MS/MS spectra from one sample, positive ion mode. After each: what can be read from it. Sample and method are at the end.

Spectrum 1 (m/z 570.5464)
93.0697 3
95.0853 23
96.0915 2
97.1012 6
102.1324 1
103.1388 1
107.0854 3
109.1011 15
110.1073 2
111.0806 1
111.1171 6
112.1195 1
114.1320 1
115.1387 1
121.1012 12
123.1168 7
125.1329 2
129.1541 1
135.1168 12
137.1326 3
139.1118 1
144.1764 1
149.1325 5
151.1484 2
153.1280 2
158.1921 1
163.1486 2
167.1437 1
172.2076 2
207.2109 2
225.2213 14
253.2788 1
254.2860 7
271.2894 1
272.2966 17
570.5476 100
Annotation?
Low-mass fragments fit 163.1486 C12H19+, 153.1280 C10H17O+, 151.1484 C11H19+, 149.1325 C11H17+, 137.1326 C10H17+, 135.1168 C10H15+, 125.1329 C9H17+, 123.1168 C9H15+, 121.1012 C9H13+, 111.1171 C8H15+, 109.1011 C8H13+, 107.0854 C8H11+, 97.1012 C7H13+, 95.0853 C7H11+, 93.0697 C7H9+. No formula scored well. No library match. Retention 961 s.

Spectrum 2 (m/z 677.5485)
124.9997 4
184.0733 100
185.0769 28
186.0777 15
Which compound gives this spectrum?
Best ion formula, uncertain: C37H76N2O6P+. What was isolated is the M+2 isotope of that ion. Retention 965 s.

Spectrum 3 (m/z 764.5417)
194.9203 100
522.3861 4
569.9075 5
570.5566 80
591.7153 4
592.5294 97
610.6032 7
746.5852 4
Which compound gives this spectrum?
Best ion formula, uncertain: C40H79NO10P+. Class: Glycerophospholipids. Retention 966 s.
Peak assignments: 592.5294: C37H70NO4+

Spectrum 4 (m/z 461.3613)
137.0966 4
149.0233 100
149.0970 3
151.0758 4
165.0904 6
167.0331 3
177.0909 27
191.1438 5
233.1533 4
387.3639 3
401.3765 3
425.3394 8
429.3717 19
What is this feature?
Best ion formula, uncertain: C29H49O4+. Retention 966 s.
Peak assignments: 137.0966: C9H13O+ | 149.0233: C8H5O3+ | 165.0904: C10H13O2+ | 177.0909: C11H13O2+ | 191.1438: C13H19O+ | 233.1533: C15H21O2+ | 425.3394: C29H45O2+ loss of 2 H2O

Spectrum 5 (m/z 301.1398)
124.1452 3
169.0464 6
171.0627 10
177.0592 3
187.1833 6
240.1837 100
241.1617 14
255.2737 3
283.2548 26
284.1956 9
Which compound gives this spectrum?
Best ion formula, uncertain: C16H22NaO4+. Another ion of the same compound would help confirm this. Retention 967 s.

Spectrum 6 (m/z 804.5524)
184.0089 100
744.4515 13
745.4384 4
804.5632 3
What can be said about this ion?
Best ion formula, uncertain: C46H79NO8P+. Retention 974 s.

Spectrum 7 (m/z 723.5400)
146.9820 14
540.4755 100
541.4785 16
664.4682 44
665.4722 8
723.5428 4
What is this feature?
A weak lead: SM 34:2;O2, C39H77N2O6P, [M+Na]+. Retention 976 s.
Peak assignments: 146.9820: C2H5NaO4P+ | 664.4682: C36H68NNaO6P+ loss of C3H9N | 723.5428: precursor

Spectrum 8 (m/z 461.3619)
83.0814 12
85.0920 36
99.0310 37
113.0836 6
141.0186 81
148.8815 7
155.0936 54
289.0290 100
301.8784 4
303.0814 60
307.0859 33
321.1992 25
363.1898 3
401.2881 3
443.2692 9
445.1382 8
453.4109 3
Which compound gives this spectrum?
Composition C29H49O4+; not identified further. A better scan would help confirm this. Some main peaks are unassigned, so the spectrum may be mixed. Retention 978 s.

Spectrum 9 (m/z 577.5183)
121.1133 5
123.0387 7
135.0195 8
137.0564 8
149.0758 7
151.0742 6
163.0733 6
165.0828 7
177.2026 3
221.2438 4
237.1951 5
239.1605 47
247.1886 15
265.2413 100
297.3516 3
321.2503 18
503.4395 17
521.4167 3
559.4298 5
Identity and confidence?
Composition C37H69O4+; not identified further. A better scan would help confirm this. Some main peaks are unassigned, so the spectrum may be mixed. Retention 998 s.

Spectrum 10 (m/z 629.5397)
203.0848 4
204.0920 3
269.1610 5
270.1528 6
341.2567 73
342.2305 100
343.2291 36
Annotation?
Best ion formula, uncertain: C41H71O4+. What was isolated is the M+2 isotope of that ion. Retention 1022 s.

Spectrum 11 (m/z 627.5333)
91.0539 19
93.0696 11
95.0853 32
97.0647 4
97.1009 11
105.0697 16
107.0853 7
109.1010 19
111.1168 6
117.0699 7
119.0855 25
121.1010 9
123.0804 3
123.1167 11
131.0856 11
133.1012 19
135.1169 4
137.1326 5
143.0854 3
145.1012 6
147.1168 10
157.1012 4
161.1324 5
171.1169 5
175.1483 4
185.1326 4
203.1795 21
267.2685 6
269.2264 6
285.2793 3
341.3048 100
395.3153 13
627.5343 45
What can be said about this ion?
Best ion formula, uncertain: C41H71O4+. Retention 1026 s.
Peak assignments: 91.0539: C7H7+ | 93.0696: C7H9+ | 95.0853: C7H11+ | 97.1009: C7H13+ | 105.0697: C8H9+ | 107.0853: C8H11+ | 109.1010: C8H13+ | 111.1168: C8H15+ | 117.0699: C9H9+ | 119.0855: C9H11+ | 121.1010: C9H13+ | 123.1167: C9H15+ | 131.0856: C10H11+ | 133.1012: C10H13+ | 137.1326: C10H17+ | 145.1012: C11H13+ | 147.1168: C11H15+ | 161.1324: C12H17+ | 171.1169: C13H15+ | 203.1795: C15H23+ | 267.2685: C18H35O+ | 269.2264: C20H29+ | 341.3048: C21H41O3+ | 395.3153: C24H43O4+ | 627.5343: precursor

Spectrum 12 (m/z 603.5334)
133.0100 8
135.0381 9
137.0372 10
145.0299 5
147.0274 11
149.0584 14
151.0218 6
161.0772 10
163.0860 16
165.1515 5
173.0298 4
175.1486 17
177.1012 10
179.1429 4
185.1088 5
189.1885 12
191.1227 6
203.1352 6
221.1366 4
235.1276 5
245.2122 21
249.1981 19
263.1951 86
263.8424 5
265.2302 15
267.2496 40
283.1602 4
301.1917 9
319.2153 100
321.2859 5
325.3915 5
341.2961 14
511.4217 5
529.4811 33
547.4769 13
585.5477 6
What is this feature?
Best ion formula, uncertain: C39H71O4+. A better scan would help confirm this. Some main peaks are unassigned, so the spectrum may be mixed. Retention 1030 s.

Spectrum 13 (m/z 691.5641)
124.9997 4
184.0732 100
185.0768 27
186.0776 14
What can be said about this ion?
Reads as inorganic or metal-containing ion. A better scan would help confirm this. Retention 1030 s.

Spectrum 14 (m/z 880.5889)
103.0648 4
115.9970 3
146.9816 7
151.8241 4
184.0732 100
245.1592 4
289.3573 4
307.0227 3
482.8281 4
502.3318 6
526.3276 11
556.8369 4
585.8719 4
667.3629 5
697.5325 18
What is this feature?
Best ion formula, uncertain: C45H87NO13P+. A better scan would help confirm this. Retention 1032 s.
Peak assignments: 184.0732: C5H15NO4P+ | 697.5325: C44H74O4P+

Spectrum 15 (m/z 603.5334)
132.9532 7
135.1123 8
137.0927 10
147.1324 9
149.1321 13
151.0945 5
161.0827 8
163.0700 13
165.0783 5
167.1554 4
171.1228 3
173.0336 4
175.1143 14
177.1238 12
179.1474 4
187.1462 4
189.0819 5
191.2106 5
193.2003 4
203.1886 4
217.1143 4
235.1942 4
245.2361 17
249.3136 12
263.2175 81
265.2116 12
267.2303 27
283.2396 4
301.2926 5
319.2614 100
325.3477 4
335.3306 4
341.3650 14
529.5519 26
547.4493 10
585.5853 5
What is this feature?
Best ion formula, uncertain: C39H71O4+. Retention 1040 s.

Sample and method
Acquired on: LTQ Velos ETD
Method: LC-MS/MS lipidomics positive mode
Run type: pooled QC
Data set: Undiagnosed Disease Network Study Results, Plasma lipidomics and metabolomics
